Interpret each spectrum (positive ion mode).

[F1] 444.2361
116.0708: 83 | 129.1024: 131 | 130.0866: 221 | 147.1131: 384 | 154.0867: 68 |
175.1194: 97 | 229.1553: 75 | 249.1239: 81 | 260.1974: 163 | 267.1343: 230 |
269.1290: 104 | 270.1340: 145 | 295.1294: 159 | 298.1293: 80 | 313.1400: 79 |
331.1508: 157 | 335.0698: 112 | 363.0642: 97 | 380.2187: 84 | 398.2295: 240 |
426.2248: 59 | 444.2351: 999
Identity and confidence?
Ion C20H34N3O8+, likely [M+H]+ of C20H33N3O8; structure open. Retention 127 s.
Peak formulas, by exact mass: 116.0708 = C5H10NO2+; 129.1024 = C6H13N2O+; 130.0866 = C6H12NO2+; 147.1131 = C6H15N2O2+; 154.0867 = C8H12NO2+; 229.1553 = C11H21N2O3+; 249.1239 = C13H17N2O3+; 260.1974 = C12H26N3O3+; 267.1343 = C13H19N2O4+; 270.1340 = C13H20NO5+; 295.1294 = C14H19N2O5+; 298.1293 = C14H20NO6+; 313.1400 = C14H21N2O6+; 331.1508 = C14H23N2O7+; 380.2187 = C19H30N3O5+; 398.2295 = C19H32N3O6+; 426.2248 = C20H32N3O7+; 444.2351 = precursor

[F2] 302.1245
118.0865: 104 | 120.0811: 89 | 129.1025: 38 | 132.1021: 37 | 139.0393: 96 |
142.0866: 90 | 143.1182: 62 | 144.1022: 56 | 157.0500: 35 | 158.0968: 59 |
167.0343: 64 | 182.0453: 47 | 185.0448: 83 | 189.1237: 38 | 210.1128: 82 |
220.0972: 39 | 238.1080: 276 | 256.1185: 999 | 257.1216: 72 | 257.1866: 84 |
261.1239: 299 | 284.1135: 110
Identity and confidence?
Ion formula probably C13H20NO7+. A better scan would help confirm this. Retention 131 s.
Peak formulas, by exact mass: 118.0865 = C5H12NO2+; 139.0393 = C7H7O3+; 142.0866 = C7H12NO2+; 144.1022 = C7H14NO2+; 158.0968 = C11H12N+; 167.0343 = C8H7O4+; 182.0453 = C8H8NO4+; 185.0448 = C8H9O5+; 210.1128 = C11H16NO3+; 238.1080 = C12H16NO4+; 256.1185 = C12H18NO5+; 284.1135 = C13H18NO6+

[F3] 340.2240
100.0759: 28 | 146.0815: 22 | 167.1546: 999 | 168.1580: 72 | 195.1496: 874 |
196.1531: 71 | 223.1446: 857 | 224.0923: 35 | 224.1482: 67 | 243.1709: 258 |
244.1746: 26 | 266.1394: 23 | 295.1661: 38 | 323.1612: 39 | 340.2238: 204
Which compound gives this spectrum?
Ion formula probably C17H30N3O4+. Retention 131 s.
Peak formulas, by exact mass: 167.1546 = C10H19N2+; 195.1496 = C11H19N2O+; 223.1446 = C12H19N2O2+; 243.1709 = C12H23N2O3+; 340.2238 = precursor

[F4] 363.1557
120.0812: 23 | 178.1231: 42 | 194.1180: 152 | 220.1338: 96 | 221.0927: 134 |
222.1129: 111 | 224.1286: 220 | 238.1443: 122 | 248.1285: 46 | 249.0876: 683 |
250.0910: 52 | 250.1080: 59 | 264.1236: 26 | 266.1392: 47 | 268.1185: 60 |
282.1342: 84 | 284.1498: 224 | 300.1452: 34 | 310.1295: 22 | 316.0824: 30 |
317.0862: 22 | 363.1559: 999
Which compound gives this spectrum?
Ion formula probably C18H23N2O6+. Retention 132 s.
Peak formulas, by exact mass: 178.1231 = C11H16NO+; 194.1180 = C11H16NO2+; 220.1338 = C13H18NO2+; 221.0927 = C11H13N2O3+; 222.1129 = C12H16NO3+; 224.1286 = C12H18NO3+; 238.1443 = C13H20NO3+; 248.1285 = C14H18NO3+; 249.0876 = C12H13N2O4+; 250.1080 = C13H16NO4+; 266.1392 = C14H20NO4+; 268.1185 = C13H18NO5+; 282.1342 = C14H20NO5+; 363.1559 = precursor

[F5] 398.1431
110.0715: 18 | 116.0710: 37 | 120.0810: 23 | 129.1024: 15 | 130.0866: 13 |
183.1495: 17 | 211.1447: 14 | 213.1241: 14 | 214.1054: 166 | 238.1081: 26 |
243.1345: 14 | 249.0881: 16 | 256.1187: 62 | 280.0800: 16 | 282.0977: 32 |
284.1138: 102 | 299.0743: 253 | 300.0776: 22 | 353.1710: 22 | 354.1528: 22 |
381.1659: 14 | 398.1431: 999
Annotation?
Ion formula probably C16H25NNaO9+. Retention 133 s.
Peak formulas, by exact mass: 116.0710 = C5H10NO2+; 130.0866 = C6H12NO2+; 214.1054 = C8H17NNaO4+; 238.1081 = C12H16NO4+; 256.1187 = C12H18NO5+; 280.0800 = C11H15NNaO6+; 282.0977 = C13H16NO6+; 284.1138 = C13H18NO6+; 299.0743 = C11H16NaO8+; 354.1528 = C15H25NNaO7+; 398.1431 = precursor

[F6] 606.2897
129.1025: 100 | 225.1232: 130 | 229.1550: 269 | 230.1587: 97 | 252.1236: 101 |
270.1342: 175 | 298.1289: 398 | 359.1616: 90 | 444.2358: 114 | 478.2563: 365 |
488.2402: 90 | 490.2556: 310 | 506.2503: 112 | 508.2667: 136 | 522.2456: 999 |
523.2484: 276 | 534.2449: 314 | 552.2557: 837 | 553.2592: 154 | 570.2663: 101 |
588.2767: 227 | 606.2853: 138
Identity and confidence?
Mass differences fit C6H10O5 to 444.2358. By mass alone: 129.1025 C6H13N2O+. No confident formula. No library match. Retention 134 s.

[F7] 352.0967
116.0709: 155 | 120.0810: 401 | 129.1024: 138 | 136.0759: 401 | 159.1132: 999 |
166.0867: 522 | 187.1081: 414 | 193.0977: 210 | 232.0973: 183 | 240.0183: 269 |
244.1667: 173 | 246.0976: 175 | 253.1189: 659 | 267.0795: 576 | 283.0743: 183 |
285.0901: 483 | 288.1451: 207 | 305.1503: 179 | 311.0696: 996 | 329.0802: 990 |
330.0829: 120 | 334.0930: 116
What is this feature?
By mass alone: 166.0867 C9H12NO2+, 136.0759 C8H10NO+, 129.1024 C6H13N2O+, 116.0709 C5H10NO2+. No confident formula. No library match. Retention 136 s.

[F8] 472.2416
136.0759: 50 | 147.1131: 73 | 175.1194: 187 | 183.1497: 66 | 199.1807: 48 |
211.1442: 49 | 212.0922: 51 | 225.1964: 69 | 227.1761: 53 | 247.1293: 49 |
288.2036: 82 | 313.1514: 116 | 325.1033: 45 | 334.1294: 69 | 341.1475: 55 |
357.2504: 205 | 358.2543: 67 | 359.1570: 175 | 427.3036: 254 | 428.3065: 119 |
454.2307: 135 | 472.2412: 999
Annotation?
Ion formula probably C20H34N5O8+. A better scan would help confirm this. Retention 139 s.
Peak formulas, by exact mass: 136.0759 = C8H10NO+; 147.1131 = C6H15N2O2+; 175.1194 = C6H15N4O2+; 183.1497 = C10H19N2O+; 199.1807 = C11H23N2O+; 211.1442 = C11H19N2O2+; 212.0922 = C10H14NO4+; 225.1964 = C13H25N2O+; 227.1761 = C12H23N2O2+; 247.1293 = C10H19N2O5+; 288.2036 = C12H26N5O3+; 313.1514 = C13H21N4O5+; 325.1033 = C14H17N2O7+; 334.1294 = C17H20NO6+; 357.2504 = C17H33N4O4+; 359.1570 = C14H23N4O7+; 454.2307 = C20H32N5O7+; 472.2412 = precursor

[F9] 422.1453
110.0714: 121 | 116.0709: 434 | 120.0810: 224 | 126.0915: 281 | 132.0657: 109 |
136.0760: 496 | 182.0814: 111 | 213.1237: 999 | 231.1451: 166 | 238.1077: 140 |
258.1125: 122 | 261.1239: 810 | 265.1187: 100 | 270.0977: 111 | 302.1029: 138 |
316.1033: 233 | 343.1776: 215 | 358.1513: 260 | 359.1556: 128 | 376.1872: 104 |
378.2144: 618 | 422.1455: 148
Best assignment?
Ion formula probably C20H24NO9+. This ion alone may not settle the call. Retention 140 s.

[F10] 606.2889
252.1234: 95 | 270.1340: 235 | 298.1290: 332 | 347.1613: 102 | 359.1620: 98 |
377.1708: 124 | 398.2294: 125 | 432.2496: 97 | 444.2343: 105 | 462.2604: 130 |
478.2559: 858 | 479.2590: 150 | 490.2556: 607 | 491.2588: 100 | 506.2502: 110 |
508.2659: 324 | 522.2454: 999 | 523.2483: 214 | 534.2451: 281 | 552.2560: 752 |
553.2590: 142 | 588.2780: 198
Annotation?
Mass differences fit H2O to 588.2780, 3 H2O to 552.2560. No confident formula. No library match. Retention 140 s.

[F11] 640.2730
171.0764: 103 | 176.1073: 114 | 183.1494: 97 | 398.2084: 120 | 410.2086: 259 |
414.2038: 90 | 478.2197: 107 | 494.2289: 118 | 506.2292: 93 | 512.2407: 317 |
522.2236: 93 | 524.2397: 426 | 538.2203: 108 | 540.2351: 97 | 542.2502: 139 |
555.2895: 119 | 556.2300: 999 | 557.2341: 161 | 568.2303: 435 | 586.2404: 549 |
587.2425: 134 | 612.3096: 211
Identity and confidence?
Ion formula probably C28H40N5O12+. What was isolated is the M+2 isotope of that ion. Retention 142 s.

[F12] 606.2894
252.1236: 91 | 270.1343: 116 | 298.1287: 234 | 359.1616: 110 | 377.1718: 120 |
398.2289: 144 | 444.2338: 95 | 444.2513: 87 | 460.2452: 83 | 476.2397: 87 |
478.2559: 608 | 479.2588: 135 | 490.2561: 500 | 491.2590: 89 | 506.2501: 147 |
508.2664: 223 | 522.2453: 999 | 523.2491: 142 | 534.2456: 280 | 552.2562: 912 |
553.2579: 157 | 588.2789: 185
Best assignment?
Mass differences fit H2O to 588.2789. No confident formula. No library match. Retention 146 s.

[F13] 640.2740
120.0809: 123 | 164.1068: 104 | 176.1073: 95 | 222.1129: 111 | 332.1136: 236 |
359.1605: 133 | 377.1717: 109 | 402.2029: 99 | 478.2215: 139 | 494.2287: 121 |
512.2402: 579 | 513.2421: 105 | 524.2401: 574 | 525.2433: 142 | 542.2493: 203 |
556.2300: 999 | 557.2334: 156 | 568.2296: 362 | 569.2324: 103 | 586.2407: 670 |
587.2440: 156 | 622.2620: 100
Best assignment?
Ion formula probably C28H40N5O12+. What was isolated is the M+2 isotope of that ion. Retention 147 s.

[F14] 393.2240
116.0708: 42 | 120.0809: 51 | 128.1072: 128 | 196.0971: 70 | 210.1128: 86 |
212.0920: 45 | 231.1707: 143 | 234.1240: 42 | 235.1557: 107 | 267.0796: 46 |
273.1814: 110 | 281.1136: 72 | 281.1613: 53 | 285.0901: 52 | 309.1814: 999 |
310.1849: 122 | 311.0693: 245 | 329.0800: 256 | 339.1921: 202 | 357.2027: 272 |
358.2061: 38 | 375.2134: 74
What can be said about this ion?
Ion formula probably C17H33N2O8+. Retention 148 s.
Peak formulas, by exact mass: 116.0708 = C5H10NO2+; 128.1072 = C7H14NO+; 196.0971 = C10H14NO3+; 210.1128 = C11H16NO3+; 212.0920 = C10H14NO4+; 231.1707 = C11H23N2O3+; 273.1814 = C13H25N2O4+; 309.1814 = C16H25N2O4+; 339.1921 = C17H27N2O5+; 357.2027 = C17H29N2O6+; 375.2134 = C17H31N2O7+

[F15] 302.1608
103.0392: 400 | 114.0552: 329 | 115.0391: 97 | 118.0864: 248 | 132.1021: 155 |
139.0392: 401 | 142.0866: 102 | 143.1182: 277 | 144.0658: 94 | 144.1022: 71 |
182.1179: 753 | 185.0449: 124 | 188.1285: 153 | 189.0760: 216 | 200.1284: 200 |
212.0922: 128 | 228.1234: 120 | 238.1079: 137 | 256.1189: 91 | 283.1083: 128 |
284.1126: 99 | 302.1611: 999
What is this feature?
Ion formula probably C14H24NO6+. Retention 152 s.
Peak formulas, by exact mass: 103.0392 = C4H7O3+; 114.0552 = C5H8NO2+; 115.0391 = C5H7O3+; 118.0864 = C5H12NO2+; 132.1021 = C6H14NO2+; 139.0392 = C7H7O3+; 142.0866 = C7H12NO2+; 144.0658 = C6H10NO3+; 144.1022 = C7H14NO2+; 182.1179 = C10H16NO2+; 185.0449 = C8H9O5+; 188.1285 = C9H18NO3+; 189.0760 = C8H13O5+; 200.1284 = C10H18NO3+; 212.0922 = C10H14NO4+; 228.1234 = C11H18NO4+; 238.1079 = C12H16NO4+; 256.1189 = C12H18NO5+; 302.1611 = precursor

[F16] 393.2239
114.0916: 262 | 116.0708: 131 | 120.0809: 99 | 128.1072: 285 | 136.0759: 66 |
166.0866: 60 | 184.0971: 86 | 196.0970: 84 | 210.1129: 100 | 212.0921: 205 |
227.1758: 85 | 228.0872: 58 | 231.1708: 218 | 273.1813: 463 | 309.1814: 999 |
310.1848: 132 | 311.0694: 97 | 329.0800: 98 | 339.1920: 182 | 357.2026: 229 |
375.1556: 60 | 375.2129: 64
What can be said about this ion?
Ion formula probably C17H33N2O8+. A better scan would help confirm this. Retention 153 s.
Peak formulas, by exact mass: 114.0916 = C6H12NO+; 116.0708 = C5H10NO2+; 128.1072 = C7H14NO+; 136.0759 = C8H10NO+; 166.0866 = C9H12NO2+; 184.0971 = C9H14NO3+; 196.0970 = C10H14NO3+; 210.1129 = C11H16NO3+; 212.0921 = C10H14NO4+; 227.1758 = C12H23N2O2+; 231.1708 = C11H23N2O3+; 273.1813 = C13H25N2O4+; 309.1814 = C16H25N2O4+; 339.1920 = C17H27N2O5+; 357.2026 = C17H29N2O6+; 375.2129 = C17H31N2O7+

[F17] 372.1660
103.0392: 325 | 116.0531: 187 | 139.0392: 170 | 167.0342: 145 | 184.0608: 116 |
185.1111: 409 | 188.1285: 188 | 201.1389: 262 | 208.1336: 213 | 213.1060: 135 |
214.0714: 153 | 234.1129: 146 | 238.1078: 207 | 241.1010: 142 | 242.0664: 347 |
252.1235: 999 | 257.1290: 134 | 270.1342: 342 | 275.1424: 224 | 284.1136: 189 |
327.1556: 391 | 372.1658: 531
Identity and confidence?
Ion C17H26NO8+, likely [M+H]+ of C17H25NO8; structure open. A better scan would help confirm this. Retention 154 s.
Peak formulas, by exact mass: 103.0392 = C4H7O3+; 139.0392 = C7H7O3+; 167.0342 = C8H7O4+; 184.0608 = C8H10NO4+; 188.1285 = C9H18NO3+; 208.1336 = C12H18NO2+; 214.0714 = C9H12NO5+; 234.1129 = C13H16NO3+; 238.1078 = C12H16NO4+; 242.0664 = C10H12NO6+; 252.1235 = C13H18NO4+; 270.1342 = C13H20NO5+; 284.1136 = C13H18NO6+; 372.1658 = precursor

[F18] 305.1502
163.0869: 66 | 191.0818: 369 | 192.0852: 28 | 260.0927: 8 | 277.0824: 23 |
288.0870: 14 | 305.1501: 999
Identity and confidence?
Ion C16H21N2O4+, likely [M+H]+ of C16H20N2O4; structure open. A better scan would help confirm this. Retention 155 s.
Peak formulas, by exact mass: 163.0869 = C9H11N2O+; 191.0818 = C10H11N2O2+; 305.1501 = precursor

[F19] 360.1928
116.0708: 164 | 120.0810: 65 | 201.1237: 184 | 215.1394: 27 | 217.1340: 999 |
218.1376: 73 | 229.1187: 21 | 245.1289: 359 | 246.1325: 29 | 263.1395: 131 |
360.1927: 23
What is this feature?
[M+H]+ of C19H25N3O4; probably Pro-Phe-Pro, O=C(NC(Cc1ccccc1)C(=O)N1CCCC1C(=O)O)C1CCCN1 or a near isomer. Likely class: Polypeptides. Retention 156 s.
Peak formulas, by exact mass: 116.0708 = C5H10NO2+; 201.1237 = C9H17N2O3+; 217.1340 = C13H17N2O+; 245.1289 = C14H17N2O2+; 263.1395 = C14H19N2O3+; 360.1927 = precursor
Ranked candidates for C19H25N3O4 [M+H]+: 73% Pro-Phe-Pro, O=C(NC(Cc1ccccc1)C(=O)N1CCCC1C(=O)O)C1CCCN1; 8% Phe-Pro-Pro, NC(Cc1ccccc1)C(=O)N1CCCC1C(=O)N1CCCC1C(=O)O; 19% other

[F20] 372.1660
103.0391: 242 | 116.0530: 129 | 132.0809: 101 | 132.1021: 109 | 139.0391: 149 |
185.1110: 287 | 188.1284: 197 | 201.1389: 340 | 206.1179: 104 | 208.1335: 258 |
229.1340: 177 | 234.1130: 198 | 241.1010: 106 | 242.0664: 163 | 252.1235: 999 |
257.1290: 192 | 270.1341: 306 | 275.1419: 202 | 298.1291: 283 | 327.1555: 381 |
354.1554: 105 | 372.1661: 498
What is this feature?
Ion C17H26NO8+, likely [M+H]+ of C17H25NO8; structure open. A better scan would help confirm this. Retention 159 s.
Peak formulas, by exact mass: 103.0391 = C4H7O3+; 132.0809 = C9H10N+; 132.1021 = C6H14NO2+; 139.0391 = C7H7O3+; 188.1284 = C9H18NO3+; 206.1179 = C12H16NO2+; 208.1335 = C12H18NO2+; 234.1130 = C13H16NO3+; 242.0664 = C10H12NO6+; 252.1235 = C13H18NO4+; 270.1341 = C13H20NO5+; 298.1291 = C14H20NO6+; 354.1554 = C17H24NO7+; 372.1661 = precursor

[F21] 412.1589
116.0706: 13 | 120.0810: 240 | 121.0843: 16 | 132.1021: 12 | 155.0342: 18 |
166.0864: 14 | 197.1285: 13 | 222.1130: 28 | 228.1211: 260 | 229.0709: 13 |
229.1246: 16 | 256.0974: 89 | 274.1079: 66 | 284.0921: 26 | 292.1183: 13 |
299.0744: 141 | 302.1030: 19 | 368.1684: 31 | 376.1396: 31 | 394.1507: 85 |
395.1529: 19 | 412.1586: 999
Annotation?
Ion formula probably C19H26NO9+. A better scan would help confirm this. Retention 159 s.

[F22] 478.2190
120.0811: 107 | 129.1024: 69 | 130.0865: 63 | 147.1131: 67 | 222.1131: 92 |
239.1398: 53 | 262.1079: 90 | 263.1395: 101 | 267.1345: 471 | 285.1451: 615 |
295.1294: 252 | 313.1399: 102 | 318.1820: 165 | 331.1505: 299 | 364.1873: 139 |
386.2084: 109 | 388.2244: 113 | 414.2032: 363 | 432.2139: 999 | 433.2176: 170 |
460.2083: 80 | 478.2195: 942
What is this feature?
Ion C23H32N3O8+, likely [M+H]+ of C23H31N3O8; structure open. Retention 160 s.
Peak formulas, by exact mass: 129.1024 = C6H13N2O+; 130.0865 = C6H12NO2+; 147.1131 = C6H15N2O2+; 222.1131 = C12H16NO3+; 239.1398 = C12H19N2O3+; 262.1079 = C14H16NO4+; 263.1395 = C14H19N2O3+; 267.1345 = C13H19N2O4+; 285.1451 = C13H21N2O5+; 295.1294 = C14H19N2O5+; 313.1399 = C14H21N2O6+; 318.1820 = C17H24N3O3+; 331.1505 = C14H23N2O7+; 364.1873 = C18H26N3O5+; 386.2084 = C21H28N3O4+; 388.2244 = C21H30N3O4+; 414.2032 = C22H28N3O5+; 432.2139 = C22H30N3O6+; 460.2083 = C23H30N3O7+; 478.2195 = precursor

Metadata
Organism or sample type: Streptomyces sp. BK447
MS platform: Q Exactive
Study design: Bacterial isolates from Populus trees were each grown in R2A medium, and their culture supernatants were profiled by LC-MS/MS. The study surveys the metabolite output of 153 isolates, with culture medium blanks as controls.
This injection: extract: methanol-water (1:1); method: C18 reverse phase, positive mode, Q Exactive; strain: Streptomyces sp. BK447; medium: R2A; material: culture supernatant
Dataset: Populus trees 153 microbial isolates
MassIVE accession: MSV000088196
